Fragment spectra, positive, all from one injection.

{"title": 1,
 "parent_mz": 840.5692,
 "peaks": [[840.5698,9999,"C42H82NO15+ (precursor)"],[133.0860,2281,"C6H13O3+"],[233.1891,1776,"C16H25O+"],[823.5392,1577,"C42H79O15+ (loss of NH3)"],[89.0588,1562,"C4H9O2+"],[277.2095,1210],[321.2455,1072],[824.5430,934],[259.2028,812,"C18H27O+"],[435.2155,704,"C27H31O5+"],[149.0941,689,"C10H13O+"],[194.1232,674],[177.1154,582],[623.1868,490],[175.0878,444],[278.2187,444],[824.6024,444],[136.1056,398],[165.0909,398,"C10H13O2+"],[253.1459,398],[234.1980,383],[259.1140,383]]}
Result: Ion formula probably C42H82NO15+. A better scan would help confirm this. tR 10.6 min.
Candidates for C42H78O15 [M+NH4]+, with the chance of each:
- Triton X-100.14, CC(C)(C)CC(C)(C)c1ccc(OCCOCCOCCOCCOCCOCCOCCOCCOCCOCCOCCOCCOCCOCCO)cc1 (10%)
- CCCCCCCCc1ccc(OCCOCCOCCOCCOCCOCCOCCOCCOCCOCCOCCOCCOCCOCCO)cc1 (6%)
- other (84%)

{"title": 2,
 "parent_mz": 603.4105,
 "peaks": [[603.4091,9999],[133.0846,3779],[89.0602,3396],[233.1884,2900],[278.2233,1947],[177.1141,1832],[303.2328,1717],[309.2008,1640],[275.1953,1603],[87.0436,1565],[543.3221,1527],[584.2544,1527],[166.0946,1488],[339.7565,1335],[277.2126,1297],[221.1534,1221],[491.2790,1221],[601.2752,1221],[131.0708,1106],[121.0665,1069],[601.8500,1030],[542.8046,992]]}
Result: Composition C32H59O10+; not identified further. Another ion of the same compound would help confirm this. tR 10.7 min.

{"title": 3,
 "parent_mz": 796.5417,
 "peaks": [[796.5394,9999,"C40H78NO14+ (precursor)"],[233.1904,2202,"C16H25O+"],[277.2194,1388],[133.0851,1131,"C6H13O3+"],[779.5046,1116,"C40H75O14+ (loss of NH3)"],[89.0597,769,"C4H9O2+"],[177.1144,671],[780.5143,626,"C39H74NO14+ (loss of CH4)"],[165.0883,498],[175.0926,422],[619.4578,415,"C37H63O7+ (loss of C3H15NO7)"],[794.5104,370],[247.2082,332],[278.2131,332,"C17H28NO2+"],[121.0695,309],[122.0731,294],[657.2728,271],[121.0550,256],[453.3231,249],[179.1285,241,"C8H19O4+"],[262.1064,234,"C14H16NO4+"],[585.3876,226,"C28H57O12+"]]}
Result: Ion formula probably C40H78NO14+. A better scan would help confirm this. tR 10.5 min.
Candidates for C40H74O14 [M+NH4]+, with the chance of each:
- Triton X-100.13, CC(C)(C)CC(C)(C)c1ccc(OCCOCCOCCOCCOCCOCCOCCOCCOCCOCCOCCOCCOCCO)cc1 (11%)
- CCCCCCCCc1ccc(OCCOCCOCCOCCOCCOCCOCCOCCOCCOCCOCCOCCOCCO)cc1 (8%)
- other (81%)

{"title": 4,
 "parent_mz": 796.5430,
 "peaks": [[796.5432,9999,"C40H78NO14+ (precursor)"],[277.2157,1688,"C18H29O2+"],[233.1888,1467,"C16H25O+"],[133.0842,1197,"C6H13O3+"],[89.0595,1160,"C4H9O2+"],[779.5217,1136],[121.0629,614,"C8H9O+"],[780.5064,552,"C39H74NO14+ (loss of CH4)"],[147.0815,485],[321.2434,374],[150.0668,356],[234.1879,319],[131.0754,282],[259.2037,282,"C18H27O+"],[779.4469,270],[781.5253,264],[303.2224,233],[325.2834,227],[177.1039,221],[271.1585,215],[87.0463,203],[119.0899,203]]}
Result: Ion formula probably C40H78NO14+. A better scan would help confirm this. tR 10.5 min.
Candidates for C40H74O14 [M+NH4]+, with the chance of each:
- Triton X-100.13, CC(C)(C)CC(C)(C)c1ccc(OCCOCCOCCOCCOCCOCCOCCOCCOCCOCCOCCOCCOCCO)cc1 (11%)
- CCCCCCCCc1ccc(OCCOCCOCCOCCOCCOCCOCCOCCOCCOCCOCCOCCOCCO)cc1 (8%)
- other (81%)

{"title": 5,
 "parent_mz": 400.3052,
 "peaks": [[271.1518,9999,"C14H23O5+ (loss of C8H19N)"],[383.2750,3884,"C22H39O5+ (loss of NH3)"],[400.3063,2462,"C22H42NO5+ (precursor)"],[165.0936,2234],[121.0609,1929],[89.0579,1853],[133.0840,1853],[384.2783,1599],[233.1908,1193],[147.0815,1015],[272.1505,1015,"C13H22NO5+ (loss of C9H20)"],[383.2393,1015],[243.1478,762],[177.1125,710],[247.1544,710,"C12H23O5+ (loss of C10H19N)"],[393.2345,710],[183.0963,685],[98.9743,482],[122.0696,482],[143.0094,482],[330.9137,482],[125.9235,431]]}
Result: Composition C22H42NO5+; not identified further. A better scan would help confirm this. tR 10.6 min.

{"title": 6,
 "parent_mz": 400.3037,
 "peaks": [[271.1508,9999,"C14H23O5+ (loss of C8H19N)"],[383.2777,6865,"C22H39O5+ (loss of NH3)"],[272.1557,3044],[400.2998,1615,"C22H42NO5+ (precursor)"],[165.0911,1366,"C10H13O2+"],[133.0867,1335],[183.0986,1211],[233.1849,1118],[209.1144,1087,"C12H17O3+ (loss of C10H25NO2)"],[87.0418,994],[89.0588,962],[385.2290,870],[278.2458,776,"C18H32NO+ (loss of C4H10O4)"],[227.1260,745,"C12H19O4+ (loss of C10H23NO)"],[384.2816,714],[395.2305,714],[93.0688,683,"C7H9+"],[204.0283,683],[265.9708,683],[377.2715,652],[148.0403,621,"C8H6NO2+"],[274.0865,621]]}
Result: Ion formula probably C22H42NO5+. tR 10.6 min.

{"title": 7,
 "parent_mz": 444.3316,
 "peaks": [[427.3015,9999,"C24H43O6+ (loss of NH3)"],[315.1802,8954,"C16H27O6+ (piece *c1ccc(OCCOCCOCCOCCOCCO)cc1)"],[444.3302,6352,"C24H46NO6+ (precursor)"],[428.3112,2905],[147.0789,1520,"C10H11O+"],[316.1867,1435],[277.2137,1334],[233.1921,1301],[121.0639,1199,"C8H9O+"],[177.1141,1131],[165.0907,1064,"C10H13O2+"],[87.0404,929],[234.2012,845],[89.0585,743],[429.2574,743],[278.2096,709],[209.1312,574,"C16H17+"],[359.2537,558,"C23H35O3+ (loss of CH11NO3)"],[389.2213,524],[133.0853,507],[227.1305,490],[271.1767,490]]}
Result: Likely CC(C)(C)CC(C)(C)c1ccc(OCCOCCOCCOCCOCCO)cc1 (C24H42O6, [M+NH4]+). Likely class: Benzene and substituted derivatives. tR 10.4 min.
Candidates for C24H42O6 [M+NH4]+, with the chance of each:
- CC(C)(C)CC(C)(C)c1ccc(OCCOCCOCCOCCOCCO)cc1 (73%)
- CCCCCC(C)(C)c1ccc(OCCOCCOCCOCCOCCO)cc1 (5%)
- other (22%)

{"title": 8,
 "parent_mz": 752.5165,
 "peaks": [[752.5143,9999,"C38H74NO13+ (precursor)"],[735.4910,1088,"C38H71O13+ (loss of NH3)"],[277.2154,837,"C18H29O2+"],[89.0602,693,"C4H9O2+"],[233.1889,688,"C16H25O+"],[736.4963,496],[749.5359,496],[133.0833,405],[259.2089,285],[750.5555,200],[121.0645,197,"C8H9O+"],[737.4886,195],[147.0795,189,"C10H11O+"],[175.0934,179],[589.4780,173,"C37H65O5+ (loss of CH9NO8)"],[750.4916,163],[219.1235,147,"C10H19O5+"],[243.1241,147],[255.1593,144,"C14H23O4+"],[278.2213,141],[435.2137,139],[233.1568,128]]}
Result: Ion formula probably C38H74NO13+. tR 10.5 min.
Candidates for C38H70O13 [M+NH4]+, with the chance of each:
- CCCCCCCCc1ccc(OCCOCCOCCOCCOCCOCCOCCOCCOCCOCCOCCOCCO)cc1 (14%)
- CC(C)(C)CC(C)(C)c1ccc(OCCOCCOCCOCCOCCOCCOCCOCCOCCOCCOCCOCCO)cc1 (3%)
- other (83%)

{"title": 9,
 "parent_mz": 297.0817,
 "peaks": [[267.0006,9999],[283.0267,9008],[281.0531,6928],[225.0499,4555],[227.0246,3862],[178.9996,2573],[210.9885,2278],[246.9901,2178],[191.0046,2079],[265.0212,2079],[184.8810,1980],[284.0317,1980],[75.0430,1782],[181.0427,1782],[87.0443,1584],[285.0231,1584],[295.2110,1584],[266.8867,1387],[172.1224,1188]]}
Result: Fragments with one fitting formula: 87.0443 C4H7O2+, 75.0430 C3H7O2+. Formula: undetermined. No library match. tR 10.5 min.

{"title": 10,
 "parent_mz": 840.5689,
 "peaks": [[840.5706,9999,"C42H82NO15+ (precursor)"],[233.1883,3137,"C16H25O+"],[277.2148,2057,"C18H29O2+"],[165.0907,1658,"C10H13O2+"],[89.0585,1516,"C4H9O2+"],[177.1098,1182,"C8H17O4+"],[133.0835,925],[823.5487,848],[278.2296,643,"C14H32NO4+"],[87.0412,591],[233.1483,565],[193.1255,527],[234.1892,475],[397.2750,463],[171.0649,450,"C8H11O4+"],[591.1862,450],[824.5273,424,"C41H78NO15+ (loss of CH4)"],[210.1150,411],[455.2732,386],[825.5135,386],[757.3622,334],[93.0742,321]]}
Result: Ion formula probably C42H82NO15+. A better scan would help confirm this. tR 10.5 min.
Candidates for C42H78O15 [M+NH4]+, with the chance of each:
- Triton X-100.14, CC(C)(C)CC(C)(C)c1ccc(OCCOCCOCCOCCOCCOCCOCCOCCOCCOCCOCCOCCOCCOCCO)cc1 (10%)
- CCCCCCCCc1ccc(OCCOCCOCCOCCOCCOCCOCCOCCOCCOCCOCCOCCOCCOCCO)cc1 (6%)
- other (84%)

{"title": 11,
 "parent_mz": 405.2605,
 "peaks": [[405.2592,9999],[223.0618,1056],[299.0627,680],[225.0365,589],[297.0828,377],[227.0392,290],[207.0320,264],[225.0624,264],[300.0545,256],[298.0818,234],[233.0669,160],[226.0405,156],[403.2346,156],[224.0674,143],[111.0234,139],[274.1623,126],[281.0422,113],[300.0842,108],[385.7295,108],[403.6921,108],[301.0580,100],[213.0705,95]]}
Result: Ion formula probably C22H38NaO5+. Another ion of the same compound would help confirm this. tR 10.5 min.

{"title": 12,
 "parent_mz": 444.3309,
 "peaks": [[427.3050,9999,"C24H43O6+ (loss of NH3)"],[315.1801,9970,"C16H27O6+ (loss of C8H19N)"],[444.3308,3632,"C24H46NO6+ (precursor)"],[121.0630,2761,"C8H9O+"],[233.1891,2676,"C16H25O+"],[428.3074,2423],[165.0887,2380],[89.0592,1704],[133.0861,1197],[316.1880,1113],[429.3146,1113],[155.0983,873],[227.1318,774],[169.0719,718],[243.1510,493],[167.1236,437],[277.2023,423,"C14H29O5+ (loss of C10H17NO)"],[122.0662,380],[147.0900,380],[398.8720,366],[119.0860,338],[87.0454,324]]}
Result: Ion formula probably C24H46NO6+. tR 10.4 min.

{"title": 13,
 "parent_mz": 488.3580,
 "peaks": [[471.3298,9999,"C26H47O7+ (loss of NH3)"],[488.3578,7587,"C26H50NO7+ (precursor)"],[359.2072,3413,"C18H31O7+ (piece *c1ccc(OCCOCCOCCOCCOCCOCCO)cc1)"],[472.3335,2920],[277.2128,1163],[233.1870,1139,"C16H25O+ (piece *CCOc1ccc(C(C)(C)CC(C)(C)C)cc1)"],[133.0845,1083],[89.0592,1025],[360.2109,1002],[177.1126,731],[121.0632,684,"C8H9O+"],[234.1926,617],[209.1161,536,"C12H17O3+"],[473.3398,536],[321.2412,527],[147.0801,337],[165.0900,275],[476.7787,237],[476.2745,228],[486.7589,223],[216.9169,214]]}
Result: Likely CC(C)(C)CC(C)(C)c1ccc(OCCOCCOCCOCCOCCOCCO)cc1 (C26H46O7, [M+NH4]+). Likely class: Benzene and substituted derivatives. tR 10.5 min.
Candidates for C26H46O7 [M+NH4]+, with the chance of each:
- CC(C)(C)CC(C)(C)c1ccc(OCCOCCOCCOCCOCCOCCO)cc1 (75%)
- other (25%)

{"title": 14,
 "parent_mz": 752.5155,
 "peaks": [[752.5150,9999,"C38H74NO13+ (precursor)"],[277.2148,1822,"C18H29O2+"],[233.1888,1511,"C16H25O+"],[735.4897,1230,"C38H71O13+ (loss of NH3)"],[89.0594,1177,"C4H9O2+"],[736.4921,1147],[147.0808,782,"C10H11O+"],[133.0844,681,"C6H13O3+"],[234.1918,520],[259.2028,508,"C18H27O+"],[589.4817,448,"C37H65O5+ (loss of CH9NO8)"],[121.0631,442,"C8H9O+"],[243.1194,430,"C12H19O5+"],[163.1131,334],[119.0861,305,"C9H11+"],[313.2704,299,"C19H37O3+"],[685.3830,287],[87.0443,263,"C4H7O2+"],[149.0922,263],[159.1123,263],[507.2718,251],[177.1146,245]]}
Result: Ion formula probably C38H74NO13+. tR 10.4 min.
Candidates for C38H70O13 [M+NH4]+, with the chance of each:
- CCCCCCCCc1ccc(OCCOCCOCCOCCOCCOCCOCCOCCOCCOCCOCCOCCO)cc1 (14%)
- CC(C)(C)CC(C)(C)c1ccc(OCCOCCOCCOCCOCCOCCOCCOCCOCCOCCOCCOCCO)cc1 (6%)
- other (80%)

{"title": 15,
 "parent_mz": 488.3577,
 "peaks": [[471.3309,9999,"C26H47O7+ (loss of NH3)"],[488.3573,6982,"C26H50NO7+ (precursor)"],[472.3364,4130],[359.2069,4121,"C18H31O7+ (piece *c1ccc(OCCOCCOCCOCCOCCOCCO)cc1)"],[277.2147,801],[233.1854,771],[133.0844,767],[165.0889,702,"C10H13O2+"],[360.2086,698],[121.0647,637,"C8H9O+"],[177.1094,452],[89.0592,444],[278.2133,426],[321.2463,396],[361.2074,383],[473.3418,353],[476.7646,353],[271.1517,306],[473.3199,297],[149.0962,289],[221.1376,250],[113.1305,220]]}
Result: Likely CC(C)(C)CC(C)(C)c1ccc(OCCOCCOCCOCCOCCOCCO)cc1 (C26H46O7, [M+NH4]+). Likely class: Benzene and substituted derivatives. tR 10.5 min.
Candidates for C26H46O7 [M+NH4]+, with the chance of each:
- CC(C)(C)CC(C)(C)c1ccc(OCCOCCOCCOCCOCCOCCO)cc1 (75%)
- other (25%)

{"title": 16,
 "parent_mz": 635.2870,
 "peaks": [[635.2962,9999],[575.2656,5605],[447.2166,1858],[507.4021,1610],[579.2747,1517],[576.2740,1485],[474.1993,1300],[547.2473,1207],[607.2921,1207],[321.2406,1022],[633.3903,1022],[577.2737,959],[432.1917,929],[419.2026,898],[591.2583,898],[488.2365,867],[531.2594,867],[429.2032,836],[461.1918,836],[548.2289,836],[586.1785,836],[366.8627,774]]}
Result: Losses from the precursor: CO to 607.2921, C2H4O2 to 575.2656. Formula: undetermined. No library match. tR 10.5 min.

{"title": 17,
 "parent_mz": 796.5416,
 "peaks": [[796.5415,9999,"C40H78NO14+ (precursor)"],[233.1909,1293,"C16H25O+"],[779.5135,1081,"C40H75O14+ (loss of NH3)"],[277.2168,1055,"C18H29O2+"],[147.0797,790,"C10H11O+"],[133.0854,726,"C6H13O3+"],[89.0574,657],[177.1116,540,"C8H17O4+"],[121.0634,535,"C8H9O+"],[780.5014,323,"C39H74NO14+ (loss of CH4)"],[657.2612,297],[165.0907,291,"C10H13O2+"],[278.2139,291],[150.0689,254],[523.2775,254,"C24H43O12+"],[567.2982,249,"C26H47O13+"],[313.1907,233],[87.0421,217],[265.1649,217,"C12H25O6+"],[199.1349,207],[149.0963,201,"C10H13O+"],[331.1659,196,"C23H23O2+"]]}
Result: Ion formula probably C40H78NO14+. tR 10.5 min.
Candidates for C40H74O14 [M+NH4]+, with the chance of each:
- Triton X-100.13, CC(C)(C)CC(C)(C)c1ccc(OCCOCCOCCOCCOCCOCCOCCOCCOCCOCCOCCOCCOCCO)cc1 (14%)
- CCCCCCCCc1ccc(OCCOCCOCCOCCOCCOCCOCCOCCOCCOCCOCCOCCOCCO)cc1 (10%)
- other (76%)

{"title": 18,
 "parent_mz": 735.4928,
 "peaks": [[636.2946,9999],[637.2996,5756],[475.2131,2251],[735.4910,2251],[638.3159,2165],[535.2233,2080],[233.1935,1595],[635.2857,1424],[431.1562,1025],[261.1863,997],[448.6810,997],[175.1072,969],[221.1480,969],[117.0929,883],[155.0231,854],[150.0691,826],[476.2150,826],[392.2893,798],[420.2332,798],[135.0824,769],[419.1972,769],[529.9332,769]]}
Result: Ion formula probably C38H71O13+. A better scan would help confirm this. Some main peaks are unassigned, so the spectrum may be mixed. tR 10.6 min.

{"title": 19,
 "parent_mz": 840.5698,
 "peaks": [[840.5663,9999,"C42H82NO15+ (precursor)"],[277.2147,1166,"C18H29O2+"],[233.1889,1133,"C16H25O+"],[824.5400,1055,"C41H78NO15+ (loss of CH4)"],[133.0856,1044,"C6H13O3+"],[89.0582,867,"C4H9O2+"],[375.1965,700],[823.5226,633],[87.0483,578],[135.0791,567,"C9H11O+"],[79.0586,533],[221.1332,411,"C17H17+"],[331.1802,366],[335.1911,366],[681.6809,333],[837.8900,333],[117.0929,311],[149.0955,311,"C10H13O+"],[191.1066,311,"C12H15O2+"],[121.0623,300],[518.1719,300],[234.1957,289]]}
Result: Ion formula probably C42H82NO15+. A better scan would help confirm this. tR 10.5 min.
Candidates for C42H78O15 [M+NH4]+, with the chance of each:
- Triton X-100.14, CC(C)(C)CC(C)(C)c1ccc(OCCOCCOCCOCCOCCOCCOCCOCCOCCOCCOCCOCCOCCOCCO)cc1 (10%)
- CCCCCCCCc1ccc(OCCOCCOCCOCCOCCOCCOCCOCCOCCOCCOCCOCCOCCOCCO)cc1 (6%)
- other (84%)

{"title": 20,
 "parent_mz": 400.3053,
 "peaks": [[271.1525,9999,"C14H23O5+ (loss of C8H19N)"],[383.2767,3147,"C22H39O5+ (loss of NH3)"],[272.1586,2529],[133.0872,1415],[121.0641,1295,"C8H9O+"],[89.0572,856],[183.0979,777],[227.0166,597],[373.7219,538],[263.9458,518],[165.0695,498,"C13H9+"],[384.2791,478],[165.0924,458],[234.9550,458],[311.3016,458],[114.1353,438],[135.0775,438],[297.0887,438],[330.0369,438],[329.0199,418],[277.2174,398],[357.1972,398]]}
Result: Tentatively Triton X-45(n=4), CC(C)(C)CC(C)(C)c1ccc(OCCOCCOCCOCCO)cc1 (C22H38O5, [M+NH4]+). Likely class: Benzene and substituted derivatives. A better scan would help confirm this. tR 10.5 min.
Candidates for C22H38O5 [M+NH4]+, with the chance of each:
- Triton X-45(n=4), CC(C)(C)CC(C)(C)c1ccc(OCCOCCOCCOCCO)cc1 (65%)
- other (35%)

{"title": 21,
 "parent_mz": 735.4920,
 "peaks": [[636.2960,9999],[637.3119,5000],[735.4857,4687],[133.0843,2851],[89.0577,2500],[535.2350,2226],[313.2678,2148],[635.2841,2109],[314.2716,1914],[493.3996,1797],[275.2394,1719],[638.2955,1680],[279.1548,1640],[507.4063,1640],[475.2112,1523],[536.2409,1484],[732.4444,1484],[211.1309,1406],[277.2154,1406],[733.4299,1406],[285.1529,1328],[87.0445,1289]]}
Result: Ion formula probably C38H71O13+. A better scan would help confirm this. Some main peaks are unassigned, so the spectrum may be mixed. tR 10.6 min.

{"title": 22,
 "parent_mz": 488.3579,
 "peaks": [[471.3304,9999,"C26H47O7+ (loss of NH3)"],[488.3561,8080,"C26H50NO7+ (precursor)"],[359.2057,3510,"C18H31O7+ (piece *c1ccc(OCCOCCOCCOCCOCCOCCO)cc1)"],[472.3333,2578],[277.2161,1772],[133.0849,1365],[89.0602,1092],[177.1138,981],[121.0652,947,"C8H9O+"],[233.1876,889,"C16H25O+ (piece *CCOc1ccc(C(C)(C)CC(C)(C)C)cc1)"],[473.3345,612],[147.0792,607,"C10H11O+"],[278.2189,593],[165.0898,495,"C10H13O2+"],[360.2079,481],[209.1192,461],[234.1904,359],[476.2857,291],[321.2364,287],[254.1616,238],[365.2753,218],[233.1613,209]]}
Result: Likely CC(C)(C)CC(C)(C)c1ccc(OCCOCCOCCOCCOCCOCCO)cc1 (C26H46O7, [M+NH4]+). Likely class: Benzene and substituted derivatives. tR 10.5 min.
Candidates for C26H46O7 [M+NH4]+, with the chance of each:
- CC(C)(C)CC(C)(C)c1ccc(OCCOCCOCCOCCOCCOCCO)cc1 (75%)
- other (25%)

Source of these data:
Source: Citrus sinensis
Mass spectrometer: maXis 4G
Material: leaf
Extract: ethanol (100%)
Title: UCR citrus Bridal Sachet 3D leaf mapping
Tags: citrus, orange, HLB, greening, leaf
